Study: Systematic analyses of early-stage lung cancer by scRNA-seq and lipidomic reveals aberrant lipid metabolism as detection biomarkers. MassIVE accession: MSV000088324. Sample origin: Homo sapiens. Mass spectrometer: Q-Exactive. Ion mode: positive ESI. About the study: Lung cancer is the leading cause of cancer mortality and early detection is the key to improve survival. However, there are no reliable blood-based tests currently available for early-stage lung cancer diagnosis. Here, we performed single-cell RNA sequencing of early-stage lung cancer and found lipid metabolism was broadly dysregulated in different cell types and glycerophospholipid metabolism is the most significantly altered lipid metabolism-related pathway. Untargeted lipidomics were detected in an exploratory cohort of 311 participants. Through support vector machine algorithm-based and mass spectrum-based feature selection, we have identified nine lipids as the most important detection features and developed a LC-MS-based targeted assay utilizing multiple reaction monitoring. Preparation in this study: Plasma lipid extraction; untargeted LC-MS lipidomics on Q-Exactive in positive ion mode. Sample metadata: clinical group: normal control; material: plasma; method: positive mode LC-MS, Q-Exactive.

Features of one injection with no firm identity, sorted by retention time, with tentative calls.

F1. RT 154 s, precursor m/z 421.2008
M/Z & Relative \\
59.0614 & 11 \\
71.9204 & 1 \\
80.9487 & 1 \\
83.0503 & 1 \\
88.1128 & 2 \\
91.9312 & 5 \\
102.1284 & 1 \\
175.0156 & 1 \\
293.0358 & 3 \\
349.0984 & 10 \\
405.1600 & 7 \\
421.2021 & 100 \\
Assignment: Low-mass fragments fit 102.1284 C6H16N+, 88.1128 C5H14N+, 59.0614 C2H7N2+.

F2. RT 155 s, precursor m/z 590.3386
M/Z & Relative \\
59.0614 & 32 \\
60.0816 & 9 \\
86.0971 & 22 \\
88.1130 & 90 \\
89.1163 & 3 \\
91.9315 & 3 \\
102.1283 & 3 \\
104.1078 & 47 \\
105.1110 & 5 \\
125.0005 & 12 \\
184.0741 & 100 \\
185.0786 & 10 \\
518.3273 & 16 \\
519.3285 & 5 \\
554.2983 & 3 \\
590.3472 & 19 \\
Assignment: Low-mass fragments fit 104.1078 C5H14NO+, 88.1130 C5H14N+, 86.0971 C5H12N+, 60.0816 C3H10N+, 59.0614 C2H7N2+.

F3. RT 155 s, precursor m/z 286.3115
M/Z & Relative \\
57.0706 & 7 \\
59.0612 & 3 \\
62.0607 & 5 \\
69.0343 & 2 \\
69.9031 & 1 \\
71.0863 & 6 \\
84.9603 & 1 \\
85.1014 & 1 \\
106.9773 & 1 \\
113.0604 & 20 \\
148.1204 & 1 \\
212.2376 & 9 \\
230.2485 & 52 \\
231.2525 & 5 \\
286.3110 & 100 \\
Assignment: Ion formula probably C18H40NO+. (p = 0.80).
Assigned peaks: 57.0706: C4H9+; 62.0607: C2H8NO+; 71.0863: C5H11+; 212.2376: C14H30N+ (loss of C4H10O); 230.2485: C14H32NO+ (loss of C4H8); 286.3110: C18H40NO+ (precursor)

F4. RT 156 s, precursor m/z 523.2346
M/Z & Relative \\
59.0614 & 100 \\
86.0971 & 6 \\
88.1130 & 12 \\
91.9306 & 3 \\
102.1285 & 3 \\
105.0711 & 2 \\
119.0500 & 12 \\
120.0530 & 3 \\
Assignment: Low-mass fragments fit 88.1130 C5H14N+, 86.0971 C5H12N+, 59.0614 C2H7N2+.

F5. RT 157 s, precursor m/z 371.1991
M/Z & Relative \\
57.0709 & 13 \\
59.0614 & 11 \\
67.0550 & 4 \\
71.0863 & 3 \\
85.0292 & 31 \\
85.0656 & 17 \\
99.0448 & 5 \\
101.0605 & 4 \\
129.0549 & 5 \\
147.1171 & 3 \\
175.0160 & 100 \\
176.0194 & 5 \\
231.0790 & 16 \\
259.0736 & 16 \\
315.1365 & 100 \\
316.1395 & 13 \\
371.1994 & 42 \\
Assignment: C21H27N2O4+; most likely C21H26N2O4 as [M+H]+. No structure assigned. (p = 0.76).
Assigned peaks: 57.0709: C4H9+; 59.0614: C2H7N2+; 85.0292: C4H5O2+; 85.0656: C5H9O+; 99.0448: C5H7O2+; 101.0605: C5H9O2+; 129.0549: C6H9O3+; 231.0790: C12H11N2O3+; 259.0736: C13H11N2O4+; 315.1365: C17H19N2O4+ (loss of C4H8); 371.1994: C21H27N2O4+ (precursor)

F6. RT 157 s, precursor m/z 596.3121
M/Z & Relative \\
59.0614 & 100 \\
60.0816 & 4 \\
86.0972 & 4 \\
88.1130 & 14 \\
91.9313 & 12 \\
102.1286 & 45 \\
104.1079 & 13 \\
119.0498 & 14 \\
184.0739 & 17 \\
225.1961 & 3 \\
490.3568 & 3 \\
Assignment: Ion formula probably C26H53ClNNaO8P+. This ion alone may not settle the call. Much of the strong signal is not assigned to this ion.

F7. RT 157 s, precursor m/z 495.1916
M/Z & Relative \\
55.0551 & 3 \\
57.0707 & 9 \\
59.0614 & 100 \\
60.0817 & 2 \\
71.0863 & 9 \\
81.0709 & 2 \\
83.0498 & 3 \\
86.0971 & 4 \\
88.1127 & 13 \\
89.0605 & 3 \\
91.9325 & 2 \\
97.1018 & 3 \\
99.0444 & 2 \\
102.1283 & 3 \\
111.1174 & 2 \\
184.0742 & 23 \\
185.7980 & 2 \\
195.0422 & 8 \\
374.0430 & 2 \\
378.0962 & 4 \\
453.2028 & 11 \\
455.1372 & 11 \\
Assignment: Low-mass fragments fit 88.1127 C5H14N+, 71.0863 C5H11+, 59.0614 C2H7N2+, 57.0707 C4H9+.

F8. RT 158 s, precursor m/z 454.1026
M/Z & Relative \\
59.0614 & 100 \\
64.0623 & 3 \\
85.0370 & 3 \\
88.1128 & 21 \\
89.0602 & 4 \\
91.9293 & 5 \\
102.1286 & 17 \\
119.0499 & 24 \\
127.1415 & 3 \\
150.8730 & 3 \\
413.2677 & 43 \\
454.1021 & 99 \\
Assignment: Low-mass fragments fit 102.1286 C6H16N+, 88.1128 C5H14N+, 59.0614 C2H7N2+.

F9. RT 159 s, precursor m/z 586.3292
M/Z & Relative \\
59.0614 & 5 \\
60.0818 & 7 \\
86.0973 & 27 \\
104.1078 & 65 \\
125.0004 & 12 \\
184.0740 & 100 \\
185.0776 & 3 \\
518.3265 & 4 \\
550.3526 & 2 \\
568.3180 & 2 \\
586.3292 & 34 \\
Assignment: Low-mass fragments fit 104.1078 C5H14NO+, 86.0973 C5H12N+, 60.0818 C3H10N+.

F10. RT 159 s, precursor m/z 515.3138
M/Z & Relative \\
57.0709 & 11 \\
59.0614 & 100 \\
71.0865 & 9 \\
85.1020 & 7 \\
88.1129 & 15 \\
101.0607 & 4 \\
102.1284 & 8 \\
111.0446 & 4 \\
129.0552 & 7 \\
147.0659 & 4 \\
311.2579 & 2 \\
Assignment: Ion formula probably C29H48KO5+. This ion alone may not settle the call. Much of the strong signal is not assigned to this ion.

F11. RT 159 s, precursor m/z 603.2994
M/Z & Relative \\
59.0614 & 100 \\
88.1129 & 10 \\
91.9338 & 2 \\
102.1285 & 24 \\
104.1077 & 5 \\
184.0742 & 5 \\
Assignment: Low-mass fragments fit 104.1077 C5H14NO+, 102.1285 C6H16N+, 88.1129 C5H14N+, 59.0614 C2H7N2+.

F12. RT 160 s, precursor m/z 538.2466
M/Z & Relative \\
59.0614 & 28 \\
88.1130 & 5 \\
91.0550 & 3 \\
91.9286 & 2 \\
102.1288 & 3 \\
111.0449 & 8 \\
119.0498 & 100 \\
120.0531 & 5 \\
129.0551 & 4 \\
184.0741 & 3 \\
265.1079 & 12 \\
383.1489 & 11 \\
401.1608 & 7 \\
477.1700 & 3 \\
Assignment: Ion formula probably C30H36NO8+. (p = 0.66).
Assigned peaks: 111.0449: C6H7O2+; 119.0498: C8H7O+; 265.1079: C14H17O5+; 383.1489: C22H23O6+; 401.1608: C22H25O7+

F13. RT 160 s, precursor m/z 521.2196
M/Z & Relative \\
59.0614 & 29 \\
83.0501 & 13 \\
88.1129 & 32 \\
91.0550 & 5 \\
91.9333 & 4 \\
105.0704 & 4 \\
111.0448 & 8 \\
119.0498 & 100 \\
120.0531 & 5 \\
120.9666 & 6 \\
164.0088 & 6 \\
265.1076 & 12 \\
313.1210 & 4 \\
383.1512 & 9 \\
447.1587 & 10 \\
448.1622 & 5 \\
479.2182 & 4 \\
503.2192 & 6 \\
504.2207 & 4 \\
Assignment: Low-mass fragments fit 91.0550 C7H7+, 88.1129 C5H14N+, 59.0614 C2H7N2+.

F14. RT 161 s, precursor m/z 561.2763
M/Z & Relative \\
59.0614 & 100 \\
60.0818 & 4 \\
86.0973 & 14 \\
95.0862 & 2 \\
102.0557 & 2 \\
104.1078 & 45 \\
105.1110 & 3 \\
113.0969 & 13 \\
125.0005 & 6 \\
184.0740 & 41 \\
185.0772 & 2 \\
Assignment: Low-mass fragments fit 104.1078 C5H14NO+, 86.0973 C5H12N+, 59.0614 C2H7N2+.

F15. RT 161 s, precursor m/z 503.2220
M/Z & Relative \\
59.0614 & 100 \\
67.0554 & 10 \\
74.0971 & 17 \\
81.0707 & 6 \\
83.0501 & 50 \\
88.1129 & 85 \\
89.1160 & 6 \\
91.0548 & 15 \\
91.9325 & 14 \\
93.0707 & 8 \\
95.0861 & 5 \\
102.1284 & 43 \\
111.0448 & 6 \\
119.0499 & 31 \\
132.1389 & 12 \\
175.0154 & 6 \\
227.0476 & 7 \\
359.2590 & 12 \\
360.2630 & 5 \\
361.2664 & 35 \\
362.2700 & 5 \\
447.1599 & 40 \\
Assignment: Precursor loses C4H8 to 447.1599. Low-mass fragments fit 132.1389 C7H18NO+, 102.1284 C6H16N+, 95.0861 C7H11+, 93.0707 C7H9+, 91.0548 C7H7+, 88.1129 C5H14N+, 81.0707 C6H9+, 74.0971 C4H12N+, 67.0554 C5H7+, 59.0614 C2H7N2+.

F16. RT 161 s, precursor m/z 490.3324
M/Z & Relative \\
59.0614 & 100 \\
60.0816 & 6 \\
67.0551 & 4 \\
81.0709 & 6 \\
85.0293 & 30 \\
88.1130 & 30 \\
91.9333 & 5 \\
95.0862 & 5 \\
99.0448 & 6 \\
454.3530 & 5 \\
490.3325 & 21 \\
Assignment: Low-mass fragments fit 88.1130 C5H14N+, 85.0293 C4H5O2+, 81.0709 C6H9+, 60.0816 C3H10N+, 59.0614 C2H7N2+.

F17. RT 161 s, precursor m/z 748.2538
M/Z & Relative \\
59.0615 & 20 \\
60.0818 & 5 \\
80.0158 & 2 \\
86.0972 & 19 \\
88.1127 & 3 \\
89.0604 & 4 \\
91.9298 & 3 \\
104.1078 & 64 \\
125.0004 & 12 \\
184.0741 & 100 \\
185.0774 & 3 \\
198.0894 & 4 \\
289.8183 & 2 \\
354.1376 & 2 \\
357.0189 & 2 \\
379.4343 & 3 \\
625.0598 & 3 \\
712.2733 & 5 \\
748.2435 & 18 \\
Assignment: Low-mass fragments fit 104.1078 C5H14NO+, 86.0972 C5H12N+, 59.0615 C2H7N2+.

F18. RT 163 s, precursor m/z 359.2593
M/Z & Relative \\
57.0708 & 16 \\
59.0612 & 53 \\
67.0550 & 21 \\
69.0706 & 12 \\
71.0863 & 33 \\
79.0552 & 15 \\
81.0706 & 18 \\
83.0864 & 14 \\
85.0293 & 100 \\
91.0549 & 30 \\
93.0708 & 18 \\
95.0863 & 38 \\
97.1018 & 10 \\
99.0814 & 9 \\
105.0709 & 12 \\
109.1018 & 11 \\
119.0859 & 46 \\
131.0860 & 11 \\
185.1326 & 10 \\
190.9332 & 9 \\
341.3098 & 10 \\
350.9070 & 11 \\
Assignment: Low-mass fragments fit 109.1018 C8H13+, 105.0709 C8H9+, 97.1018 C7H13+, 95.0863 C7H11+, 93.0708 C7H9+, 91.0549 C7H7+, 85.0293 C4H5O2+, 83.0864 C6H11+, 81.0706 C6H9+, 79.0552 C6H7+, 71.0863 C5H11+, 69.0706 C5H9+, 67.0550 C5H7+, 59.0612 C2H7N2+, 57.0708 C4H9+.

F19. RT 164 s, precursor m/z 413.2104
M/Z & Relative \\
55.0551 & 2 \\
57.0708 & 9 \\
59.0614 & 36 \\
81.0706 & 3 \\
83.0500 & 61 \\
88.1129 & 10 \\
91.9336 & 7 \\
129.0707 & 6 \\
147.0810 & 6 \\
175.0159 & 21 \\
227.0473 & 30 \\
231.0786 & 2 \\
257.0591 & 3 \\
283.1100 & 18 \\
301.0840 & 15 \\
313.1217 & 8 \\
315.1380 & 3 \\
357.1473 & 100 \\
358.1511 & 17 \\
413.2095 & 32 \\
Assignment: Precursor loses C4H8 to 357.1473. Low-mass fragments fit 129.0707 C10H9+, 88.1129 C5H14N+, 59.0614 C2H7N2+, 57.0708 C4H9+. Formula candidates: C23H29N2O5+ (score 0.09, explains 91%).

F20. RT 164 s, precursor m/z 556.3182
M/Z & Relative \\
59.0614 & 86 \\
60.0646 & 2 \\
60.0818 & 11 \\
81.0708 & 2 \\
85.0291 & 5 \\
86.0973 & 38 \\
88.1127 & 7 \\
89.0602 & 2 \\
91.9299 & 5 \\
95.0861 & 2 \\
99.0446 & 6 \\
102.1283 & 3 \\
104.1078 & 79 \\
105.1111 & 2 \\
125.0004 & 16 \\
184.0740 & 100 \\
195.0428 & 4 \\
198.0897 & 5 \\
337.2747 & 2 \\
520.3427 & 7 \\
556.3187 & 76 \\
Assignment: Ion formula probably C26H52ClNO7P+. This ion alone may not settle the call. (p = 0.61).
Assigned peaks: 60.0818: C3H10N+; 85.0291: C4H5O2+; 86.0973: C5H12N+; 88.1127: C5H14N+; 99.0446: C5H7O2+; 104.1078: C5H14NO+; 520.3427: C26H51NO7P+ (loss of HCl); 556.3187: C26H52ClNO7P+ (precursor)

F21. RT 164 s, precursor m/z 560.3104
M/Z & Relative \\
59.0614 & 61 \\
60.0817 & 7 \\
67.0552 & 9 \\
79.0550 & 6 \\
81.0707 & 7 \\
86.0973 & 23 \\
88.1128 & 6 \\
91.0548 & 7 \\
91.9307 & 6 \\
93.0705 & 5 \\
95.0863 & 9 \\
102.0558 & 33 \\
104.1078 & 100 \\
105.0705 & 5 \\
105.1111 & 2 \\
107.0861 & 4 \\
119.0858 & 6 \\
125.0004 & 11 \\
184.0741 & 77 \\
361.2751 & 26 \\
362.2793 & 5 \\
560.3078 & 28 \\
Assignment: Low-mass fragments fit 104.1078 C5H14NO+, 102.0558 C4H8NO2+, 95.0863 C7H11+, 91.0548 C7H7+, 88.1128 C5H14N+, 86.0973 C5H12N+, 81.0707 C6H9+, 79.0550 C6H7+, 67.0552 C5H7+, 60.0817 C3H10N+, 59.0614 C2H7N2+.

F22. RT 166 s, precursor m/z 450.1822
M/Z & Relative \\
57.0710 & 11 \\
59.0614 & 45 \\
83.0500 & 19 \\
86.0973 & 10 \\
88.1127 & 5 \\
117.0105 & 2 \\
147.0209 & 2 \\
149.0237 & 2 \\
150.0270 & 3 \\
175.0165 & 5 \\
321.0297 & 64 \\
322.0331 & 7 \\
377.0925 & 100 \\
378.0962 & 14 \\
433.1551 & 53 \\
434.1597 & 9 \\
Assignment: Low-mass fragments fit 86.0973 C5H12N+, 59.0614 C2H7N2+, 57.0710 C4H9+. Formula candidates: C20H28N5O5S+ (score 0.15, explains 84%).
